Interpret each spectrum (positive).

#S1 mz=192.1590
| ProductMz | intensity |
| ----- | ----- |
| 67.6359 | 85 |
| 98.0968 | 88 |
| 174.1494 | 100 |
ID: [M+H]+ of C9H21NO3; a weak lead is Triisopropanolamine, CC(O)CN(CC(C)O)CC(C)O or something close to it. It comes off at 2.4 min. CE 50.
Assigned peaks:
  174.1494 C9H20NO2+ (H2O lost)
  98.0968 C6H12N+ (C3H10O3 lost)
Ranked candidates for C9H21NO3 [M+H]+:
  Triisopropanolamine, CC(O)CN(CC(C)O)CC(C)O: 21%
  something else: 79%

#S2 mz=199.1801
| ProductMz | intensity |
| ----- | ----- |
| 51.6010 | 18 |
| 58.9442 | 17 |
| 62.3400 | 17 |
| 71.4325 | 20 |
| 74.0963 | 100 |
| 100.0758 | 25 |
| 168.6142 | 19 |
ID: Likely formula C11H22N2O ([M+H]+, ion C11H23N2O+). It comes off at 2.4 min. CE 50.
Assigned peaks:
  100.0758 C5H10NO+ (C6H13N lost)
  74.0963 C4H12N+ (C7H11NO lost)
Ranked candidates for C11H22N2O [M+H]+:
  3-cyclohexyl-1,1-diethylurea, CCN(CC)C(=O)NC1CCCCC1: 44%
  something else: 56%

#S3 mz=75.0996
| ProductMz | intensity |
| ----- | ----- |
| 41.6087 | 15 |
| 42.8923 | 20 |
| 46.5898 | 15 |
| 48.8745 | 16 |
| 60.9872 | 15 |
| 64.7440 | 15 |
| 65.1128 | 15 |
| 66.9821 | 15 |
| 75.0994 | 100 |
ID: The ion is C4H12N+. What was isolated is the M+1 isotope of that ion. It comes off at 2.4 min. CE 50.

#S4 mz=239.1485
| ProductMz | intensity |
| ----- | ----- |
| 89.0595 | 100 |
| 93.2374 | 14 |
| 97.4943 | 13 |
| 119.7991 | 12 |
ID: Tentatively pentaethylene glycol, OCCOCCOCCOCCOCCO (C10H22O6, [M+H]+). This scan alone may not settle the call. It comes off at 2.5 min. CE 50.
Assigned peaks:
  89.0595 C4H9O2+ (C6H14O4 lost)
Ranked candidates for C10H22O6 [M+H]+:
  pentaethylene glycol, OCCOCCOCCOCCOCCO: 61%
  something else: 39%

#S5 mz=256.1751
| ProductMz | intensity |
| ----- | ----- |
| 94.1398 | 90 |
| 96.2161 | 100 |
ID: The ion is C10H26NO6+. Another ion of the same compound would help confirm this. Much of the strong signal is not assigned to this ion. It comes off at 2.5 min. CE 50.

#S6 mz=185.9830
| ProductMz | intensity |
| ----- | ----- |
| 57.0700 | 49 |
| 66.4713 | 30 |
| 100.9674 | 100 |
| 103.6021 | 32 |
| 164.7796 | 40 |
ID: Likely inorganic or metal-containing ion. This scan alone may not settle the call. The spectrum may be mixed. It comes off at 2.5 min. CE 50.

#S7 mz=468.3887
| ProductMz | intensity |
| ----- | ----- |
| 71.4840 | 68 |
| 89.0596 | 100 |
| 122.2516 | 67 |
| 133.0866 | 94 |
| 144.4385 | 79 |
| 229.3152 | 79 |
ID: Ion formula probably C24H54NO7+. This scan alone may not settle the call. Much of the strong signal is not assigned to this ion. It comes off at 2.5 min. CE 50.

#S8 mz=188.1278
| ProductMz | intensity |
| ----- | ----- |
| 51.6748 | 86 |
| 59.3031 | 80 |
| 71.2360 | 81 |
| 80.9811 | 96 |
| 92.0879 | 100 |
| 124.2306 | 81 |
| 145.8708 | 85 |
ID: Ion formula probably C9H18NO3+. Much of the strong signal is not assigned to this ion. It comes off at 2.5 min. CE 50.

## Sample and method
MS platform: Thermo Orbitrap Exploris 240
Sample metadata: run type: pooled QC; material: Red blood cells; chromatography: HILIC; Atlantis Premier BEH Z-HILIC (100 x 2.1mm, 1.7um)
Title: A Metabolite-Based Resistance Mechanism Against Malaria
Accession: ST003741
